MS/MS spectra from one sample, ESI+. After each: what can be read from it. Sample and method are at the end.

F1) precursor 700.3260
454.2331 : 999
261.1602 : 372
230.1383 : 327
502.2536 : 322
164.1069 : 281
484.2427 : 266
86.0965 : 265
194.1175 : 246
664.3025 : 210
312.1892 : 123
Precursor loses 2 H2O to 664.3025. By mass alone: 86.0965 C5H12N+. Possible markers: 86.0965 (leucine or isoleucine immonium). It comes off at 2.5 min.

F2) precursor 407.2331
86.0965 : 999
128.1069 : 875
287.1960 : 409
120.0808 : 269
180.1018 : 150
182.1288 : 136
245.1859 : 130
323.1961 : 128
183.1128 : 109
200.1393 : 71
By mass alone: 120.0808 C8H10N+, 86.0965 C5H12N+. Possible markers: 120.0808 (phenylalanine immonium), 86.0965 (leucine or isoleucine immonium). Tentative formulas, best first: C17H35N4O5S+ 0.17. It comes off at 2.5 min.

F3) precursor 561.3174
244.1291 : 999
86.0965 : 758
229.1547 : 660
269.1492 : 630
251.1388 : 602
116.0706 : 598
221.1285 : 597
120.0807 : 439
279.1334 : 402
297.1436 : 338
By mass alone: 120.0807 C8H10N+, 116.0706 C5H10NO2+, 86.0965 C5H12N+. Possible markers: 120.0807 (phenylalanine immonium), 86.0965 (leucine or isoleucine immonium). Tentative formulas, best first: C30H45N2O8+ 0.08. It comes off at 2.5 min.

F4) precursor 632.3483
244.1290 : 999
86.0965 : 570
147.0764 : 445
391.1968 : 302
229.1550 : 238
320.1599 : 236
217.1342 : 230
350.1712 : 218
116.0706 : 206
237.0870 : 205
Ion C28H50N5O11+, likely [M+H]+ of C28H49N5O11; structure open. A better scan would help confirm this. It comes off at 2.5 min.
Assigned peaks: 391.1968 C18H31O9+; 350.1712 C17H24N3O5+; 320.1599 C16H22N3O4+; 244.1290 C10H18N3O4+; 237.0870 C11H13N2O4+; 229.1550 C11H21N2O3+; 217.1342 C13H17N2O+; 147.0764 C5H11N2O3+; 116.0706 C5H10NO2+; 86.0965 C5H12N+

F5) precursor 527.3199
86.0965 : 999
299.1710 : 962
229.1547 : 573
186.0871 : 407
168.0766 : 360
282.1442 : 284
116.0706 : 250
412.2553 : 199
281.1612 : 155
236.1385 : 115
Ion C24H43N6O7+, likely [M+H]+ of C24H42N6O7; structure open. It comes off at 2.5 min.
Assigned peaks: 412.2553 C19H34N5O5+; 299.1710 C13H23N4O4+; 282.1442 C13H20N3O4+; 236.1385 C12H18N3O2+; 229.1547 C11H21N2O3+; 186.0871 C7H12N3O3+; 168.0766 C7H10N3O2+; 116.0706 C5H10NO2+; 86.0965 C5H12N+

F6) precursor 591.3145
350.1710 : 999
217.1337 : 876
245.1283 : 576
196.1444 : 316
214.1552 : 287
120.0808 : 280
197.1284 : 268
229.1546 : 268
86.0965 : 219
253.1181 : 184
Ion C28H43N6O8+, likely [M+H]+ of C28H42N6O8; structure open. Class: Polypeptides. A better scan would help confirm this. It comes off at 2.5 min.
Assigned peaks: 350.1710 C17H24N3O5+; 245.1283 C14H17N2O2+; 229.1546 C11H21N2O3+; 217.1337 C13H17N2O+; 214.1552 C10H20N3O2+; 197.1284 C10H17N2O2+; 196.1444 C10H18N3O+; 120.0808 C8H10N+; 86.0965 C5H12N+

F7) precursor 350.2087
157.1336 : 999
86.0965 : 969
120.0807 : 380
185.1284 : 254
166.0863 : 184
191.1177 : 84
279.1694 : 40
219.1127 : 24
[M+H]+ of C18H27N3O4; probably Ile-Ala-Phe, CCC(C)C(N)C(=O)NC(C)C(=O)NC(Cc1ccccc1)C(=O)O or a near isomer. It comes off at 2.5 min.
Assigned peaks: 191.1177 C11H15N2O+; 185.1284 C9H17N2O2+; 166.0863 C9H12NO2+; 157.1336 C8H17N2O+; 120.0807 C8H10N+; 86.0965 C5H12N+
Ranked candidates for C18H27N3O4 [M+H]+: Ile-Ala-Phe, CCC(C)C(N)C(=O)NC(C)C(=O)NC(Cc1ccccc1)C(=O)O: 0.72; Leu-Ala-Phe, CC(C)CC(N)C(=O)NC(C)C(=O)NC(Cc1ccccc1)C(=O)O: 0.06; not listed: 0.22

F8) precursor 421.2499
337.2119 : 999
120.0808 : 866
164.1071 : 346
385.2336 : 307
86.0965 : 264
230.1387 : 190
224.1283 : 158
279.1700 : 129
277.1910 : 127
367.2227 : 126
By mass alone: 120.0808 C8H10N+, 86.0965 C5H12N+. Possible markers: 120.0808 (phenylalanine immonium), 86.0965 (leucine or isoleucine immonium). It comes off at 2.5 min.

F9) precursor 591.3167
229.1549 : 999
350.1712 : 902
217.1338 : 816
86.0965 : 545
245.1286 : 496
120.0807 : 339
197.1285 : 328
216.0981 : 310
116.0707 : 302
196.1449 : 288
Best ion formula, uncertain: C28H43N6O8+. A better scan would help confirm this. It comes off at 2.5 min.
Assigned peaks: 350.1712 C17H24N3O5+; 245.1286 C14H17N2O2+; 229.1549 C11H21N2O3+; 217.1338 C13H17N2O+; 216.0981 C8H14N3O4+; 197.1285 C10H17N2O2+; 196.1449 C10H18N3O+; 120.0807 C8H10N+; 116.0707 C5H10NO2+; 86.0965 C5H12N+

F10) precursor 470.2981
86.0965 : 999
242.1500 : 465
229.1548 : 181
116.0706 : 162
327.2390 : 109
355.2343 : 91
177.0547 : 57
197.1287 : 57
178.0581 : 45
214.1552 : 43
Ion C22H40N5O6+, likely [M+H]+ of C22H39N5O6; structure open. It comes off at 2.5 min.
Assigned peaks: 355.2343 C17H31N4O4+; 327.2390 C16H31N4O3+; 242.1500 C11H20N3O3+; 229.1548 C11H21N2O3+; 214.1552 C10H20N3O2+; 197.1287 C10H17N2O2+; 177.0547 C10H9O3+; 116.0706 C5H10NO2+; 86.0965 C5H12N+

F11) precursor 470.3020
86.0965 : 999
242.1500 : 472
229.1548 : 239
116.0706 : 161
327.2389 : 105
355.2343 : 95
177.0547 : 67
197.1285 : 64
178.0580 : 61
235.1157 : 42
By mass alone: 116.0706 C5H10NO2+, 86.0965 C5H12N+. Possible markers: 86.0965 (leucine or isoleucine immonium). It comes off at 2.5 min.

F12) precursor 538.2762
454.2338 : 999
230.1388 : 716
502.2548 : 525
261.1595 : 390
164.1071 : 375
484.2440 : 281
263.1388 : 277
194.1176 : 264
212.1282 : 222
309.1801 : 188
Ion C26H40N3O9+, likely [M+H]+ of C26H39N3O9; structure open. It comes off at 2.5 min.
Assigned peaks: 502.2548 C26H36N3O7+ (loss of 2 H2O); 484.2440 C26H34N3O6+ (loss of 3 H2O); 454.2338 C25H32N3O5+ (loss of CH8O4); 309.1801 C16H25N2O4+; 263.1388 C14H19N2O3+; 261.1595 C15H21N2O2+; 230.1388 C11H20NO4+; 212.1282 C11H18NO3+; 194.1176 C11H16NO2+; 164.1071 C10H14NO+
Ranked candidates for C26H39N3O9 [M+H]+: CC(C)CC(NCC(=O)C(O)C(O)C(O)CO)C(=O)N1CCCC1C(=O)NC(Cc1ccccc1)C(=O)O (in silico): 0.11; CCC(C)C(NCC(=O)C(O)C(O)C(O)CO)C(=O)N1CCCC1C(=O)NC(Cc1ccccc1)C(=O)O (in silico): 0.05; not listed: 0.84

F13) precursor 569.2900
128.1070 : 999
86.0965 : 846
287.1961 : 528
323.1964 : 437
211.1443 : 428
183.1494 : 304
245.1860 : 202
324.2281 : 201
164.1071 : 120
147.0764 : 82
Precursor loses C12H20O10 to 245.1860. By mass alone: 147.0764 C5H11N2O3+, 86.0965 C5H12N+. Possible markers: 86.0965 (leucine or isoleucine immonium). It comes off at 2.5 min.

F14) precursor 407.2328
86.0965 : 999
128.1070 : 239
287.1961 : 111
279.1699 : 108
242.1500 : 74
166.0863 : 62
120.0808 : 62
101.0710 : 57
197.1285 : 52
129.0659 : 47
By mass alone: 120.0808 C8H10N+, 101.0710 C4H9N2O+, 86.0965 C5H12N+. Possible markers: 86.0965 (leucine or isoleucine immonium). Tentative formulas, best first: C17H35N4O5S+ 0.22. It comes off at 2.5 min.

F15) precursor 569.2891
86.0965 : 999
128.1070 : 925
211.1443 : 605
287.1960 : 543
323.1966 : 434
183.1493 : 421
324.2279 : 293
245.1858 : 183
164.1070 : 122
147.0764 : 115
Precursor loses C12H20O10 to 245.1858. By mass alone: 86.0965 C5H12N+. Possible markers: 86.0965 (leucine or isoleucine immonium). It comes off at 2.5 min.

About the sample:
Species: Zea mays, Bacillus subtilis
Mass spectrometer: Q-Exactive
Preparation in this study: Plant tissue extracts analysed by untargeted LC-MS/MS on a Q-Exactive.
Material: seed
Time: time point T1
Study: Corn Time Laps II
